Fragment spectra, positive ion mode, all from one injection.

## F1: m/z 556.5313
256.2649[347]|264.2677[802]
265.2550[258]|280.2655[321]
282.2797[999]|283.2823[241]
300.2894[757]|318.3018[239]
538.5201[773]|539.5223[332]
Likely the lipid Cer 34:0;O3 (C34H69NO4, [M+H]+). Retention 660 s.

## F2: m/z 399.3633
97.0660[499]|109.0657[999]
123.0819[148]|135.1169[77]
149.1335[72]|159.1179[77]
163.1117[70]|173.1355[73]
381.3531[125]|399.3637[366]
[M+H]+ of C28H46O; best candidate, uncertain: campest-4-en-3-one, CC(C)C(C)CCC(C)C1CCC2C3CCC4=CC(=O)CCC4(C)C3CCC12C. Estimated probability 0.67. Retention 665 s.
Peak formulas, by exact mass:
- m/z 399.3637 C28H47O+ (precursor)
- m/z 381.3531 C28H45+ (loss of H2O)
- m/z 163.1117 C11H15O+
- m/z 159.1179 C12H15+
- m/z 149.1335 C11H17+
- m/z 135.1169 C10H15+
- m/z 123.0819 C8H11O+
- m/z 109.0657 C7H9O+
- m/z 97.0660 C6H9O+
Chance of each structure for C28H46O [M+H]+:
- campest-4-en-3-one, CC(C)C(C)CCC(C)C1CCC2C3CCC4=CC(=O)CCC4(C)C3CCC12C: 0.67
- CCC(C)CCCC(C)C1CCC2C3CCC4=CC(=O)CCC4(C)C3CCC12C: 0.03
- none of these: 0.30

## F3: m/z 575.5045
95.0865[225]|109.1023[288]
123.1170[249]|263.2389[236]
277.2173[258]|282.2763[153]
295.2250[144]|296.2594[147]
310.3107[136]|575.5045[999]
Ion C37H67O4+, likely [M+H-H2O]+ of C37H68O5; structure open. A better scan would help confirm this. Estimated probability 0.70. Retention 634 s.
Peak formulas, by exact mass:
- m/z 575.5045 C37H67O4+ (precursor)
- m/z 277.2173 C18H29O2+
- m/z 263.2389 C18H31O+
- m/z 123.1170 C9H15+
- m/z 109.1023 C8H13+
- m/z 95.0865 C7H11+

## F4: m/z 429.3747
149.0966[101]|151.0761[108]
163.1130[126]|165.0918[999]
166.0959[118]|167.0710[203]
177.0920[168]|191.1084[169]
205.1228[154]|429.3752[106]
Best ion formula, uncertain: C29H49O2+. Estimated probability 0.58. Retention 645 s.
Peak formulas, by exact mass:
- m/z 429.3752 C29H49O2+ (precursor)
- m/z 205.1228 C13H17O2+
- m/z 191.1084 C12H15O2+
- m/z 177.0920 C11H13O2+
- m/z 165.0918 C10H13O2+
- m/z 163.1130 C11H15O+
- m/z 151.0761 C9H11O2+
- m/z 149.0966 C10H13O+
Chance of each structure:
- Cc1c(C)c2c(c(C)c1O)C=CC(C)(CCCC(C)CCCC(C)CCCC(C)C)O2 as [M+H]+: 0.30
- Tocopherylquinone, CC1=C(C)C(=O)C(CCC(C)(O)CCCC(C)CCCC(C)CCCC(C)C)=C(C)C1=O as [M+H-H2O]+: 0.07
- none of these: 0.63

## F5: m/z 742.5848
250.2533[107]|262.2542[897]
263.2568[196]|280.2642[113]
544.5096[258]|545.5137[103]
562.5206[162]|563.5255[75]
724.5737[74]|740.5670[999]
The ion is C42H80NO9+. Estimated probability 1.00. Retention 626 s.
Peak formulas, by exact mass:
- m/z 724.5737 C42H78NO8+ (loss of H2O)
- m/z 562.5206 C36H68NO3+ (loss of C6H12O6)
- m/z 544.5096 C36H66NO2+ (loss of C6H14O7)
- m/z 280.2642 C18H34NO+
- m/z 262.2542 C18H32N+
- m/z 250.2533 C17H32N+

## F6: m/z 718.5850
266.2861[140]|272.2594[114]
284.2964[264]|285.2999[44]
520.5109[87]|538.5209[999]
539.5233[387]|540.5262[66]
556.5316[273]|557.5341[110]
Likely the lipid HexCer 34:0;O3 (C40H79NO9, [M+H]+). Estimated probability 0.77. Retention 625 s.
Peak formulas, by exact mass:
- m/z 556.5316 C34H70NO4+ (loss of C6H10O5)
- m/z 538.5209 C34H68NO3+ (loss of C6H12O6)
- m/z 520.5109 C34H66NO2+ (loss of C6H14O7)
- m/z 284.2964 C18H38NO+
- m/z 272.2594 C16H34NO2+
- m/z 266.2861 C18H36N+

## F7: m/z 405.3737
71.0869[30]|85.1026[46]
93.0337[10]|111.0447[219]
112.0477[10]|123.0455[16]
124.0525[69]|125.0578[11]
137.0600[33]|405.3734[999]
[M+H]+ of C27H48O2; probably 5-henicosylbenzene-1,3-diol, CCCCCCCCCCCCCCCCCCCCCc1cc(O)cc(O)c1 or a near isomer. Class: Phenols. Estimated probability 0.73. Retention 634 s.
Peak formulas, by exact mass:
- m/z 405.3734 C27H49O2+ (precursor)
- m/z 137.0600 C8H9O2+
- m/z 124.0525 C7H8O2+•
- m/z 111.0447 C6H7O2+
- m/z 93.0337 C6H5O+
Chance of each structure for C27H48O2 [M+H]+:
- 5-henicosylbenzene-1,3-diol, CCCCCCCCCCCCCCCCCCCCCc1cc(O)cc(O)c1: 0.73
- none of these: 0.27

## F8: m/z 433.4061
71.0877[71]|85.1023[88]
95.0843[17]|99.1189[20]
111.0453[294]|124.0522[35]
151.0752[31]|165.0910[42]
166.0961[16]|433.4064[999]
[M+H]+ of C29H52O2; a weak lead is 5-Tricosyl-1,3-benzenediol, CCCCCCCCCCCCCCCCCCCCCCCc1cc(O)cc(O)c1 or something close to it. Estimated probability 0.61. Retention 666 s.
Peak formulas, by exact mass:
- m/z 433.4064 C29H53O2+ (precursor)
- m/z 165.0910 C10H13O2+
- m/z 151.0752 C9H11O2+
- m/z 124.0522 C7H8O2+•
- m/z 111.0453 C6H7O2+
- m/z 85.1023 C6H13+
Chance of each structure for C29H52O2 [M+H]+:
- 5-Tricosyl-1,3-benzenediol, CCCCCCCCCCCCCCCCCCCCCCCc1cc(O)cc(O)c1: 0.61
- 4-tricosylbenzene-1,3-diol, CCCCCCCCCCCCCCCCCCCCCCCc1ccc(O)cc1O: 0.09
- none of these: 0.30

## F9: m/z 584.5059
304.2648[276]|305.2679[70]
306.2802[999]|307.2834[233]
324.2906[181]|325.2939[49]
Ion C38H66NO3+, likely [M+H]+ of C38H65NO3; structure open. Class: Fatty Acyls. Estimated probability 0.84. Retention 661 s.
Peak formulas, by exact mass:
- m/z 324.2906 C20H38NO2+
- m/z 306.2802 C20H36NO+
- m/z 304.2648 C20H34NO+
Chance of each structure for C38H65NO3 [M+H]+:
- CCC=CCC=CCC=CCCCCCCCC(=O)NCCOC(=O)CCCCCCCC=CCC=CCCCCC (in silico): 0.11
- none of these: 0.89

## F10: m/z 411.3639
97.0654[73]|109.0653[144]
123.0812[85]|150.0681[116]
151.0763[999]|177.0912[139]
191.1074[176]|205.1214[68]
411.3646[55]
By mass alone: 151.0763 C9H11O2+, 123.0812 C8H11O+, 109.0653 C7H9O+, 97.0654 C6H9O+. Retention 653 s.

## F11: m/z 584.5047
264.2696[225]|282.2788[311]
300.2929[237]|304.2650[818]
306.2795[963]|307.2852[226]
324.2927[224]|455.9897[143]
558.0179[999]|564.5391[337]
Unknown. Retention 665 s.

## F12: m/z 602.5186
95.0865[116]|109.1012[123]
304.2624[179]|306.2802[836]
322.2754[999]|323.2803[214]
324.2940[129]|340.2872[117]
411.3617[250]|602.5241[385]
By mass alone: 109.1012 C8H13+, 95.0865 C7H11+. Retention 639 s.

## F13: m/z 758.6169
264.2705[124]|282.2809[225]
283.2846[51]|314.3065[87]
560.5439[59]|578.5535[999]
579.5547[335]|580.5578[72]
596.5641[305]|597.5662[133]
Tentatively the lipid HexCer 37:1;O3 (C43H83NO9, [M+H]+). Estimated probability 0.65. Retention 655 s.
Peak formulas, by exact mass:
- m/z 596.5641 C37H74NO4+ (loss of C6H10O5)
- m/z 578.5535 C37H72NO3+ (loss of C6H12O6)
- m/z 560.5439 C37H70NO2+ (loss of C6H14O7)
- m/z 314.3065 C19H40NO2+
- m/z 282.2809 C18H36NO+
- m/z 264.2705 C18H34N+

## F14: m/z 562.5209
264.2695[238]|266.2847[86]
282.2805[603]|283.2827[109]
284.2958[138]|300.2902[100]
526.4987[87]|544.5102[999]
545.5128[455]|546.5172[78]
Tentatively the lipid Cer 36:3;O2 (C36H67NO3, [M+H]+). Estimated probability 0.55. Retention 647 s.
Peak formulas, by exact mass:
- m/z 544.5102 C36H66NO2+ (loss of H2O)
- m/z 526.4987 C36H64NO+ (loss of 2 H2O)
- m/z 300.2902 C18H38NO2+
- m/z 284.2958 C18H38NO+
- m/z 282.2805 C18H36NO+
- m/z 266.2847 C18H36N+
- m/z 264.2695 C18H34N+

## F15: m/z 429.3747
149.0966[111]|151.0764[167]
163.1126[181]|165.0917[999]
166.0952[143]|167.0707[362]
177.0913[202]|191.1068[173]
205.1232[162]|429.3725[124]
Best ion formula, uncertain: C29H49O2+. Estimated probability 0.58. Retention 643 s.
Peak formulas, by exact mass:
- m/z 429.3725 C29H49O2+ (precursor)
- m/z 205.1232 C13H17O2+
- m/z 191.1068 C12H15O2+
- m/z 177.0913 C11H13O2+
- m/z 165.0917 C10H13O2+
- m/z 163.1126 C11H15O+
- m/z 151.0764 C9H11O2+
- m/z 149.0966 C10H13O+
Chance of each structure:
- Cc1c(C)c2c(c(C)c1O)C=CC(C)(CCCC(C)CCCC(C)CCCC(C)C)O2 as [M+H]+: 0.30
- Tocopherylquinone, CC1=C(C)C(=O)C(CCC(C)(O)CCCC(C)CCCC(C)CCCC(C)C)=C(C)C1=O as [M+H-H2O]+: 0.07
- none of these: 0.63

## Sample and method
Source given for the study: food metagenome
Instrument: maXis
Study design: A reference collection of about 3500 food and beverage samples from the Global FoodOmics Project, analysed by untargeted LC-MS/MS to support a food-specific spectral search tool. The runs are not arranged as a controlled experiment with comparison groups.
Material: food and beverage
Method: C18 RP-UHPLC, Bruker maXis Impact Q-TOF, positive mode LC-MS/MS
Extract: ethanol
Study: Global Foodomics dataset 3500
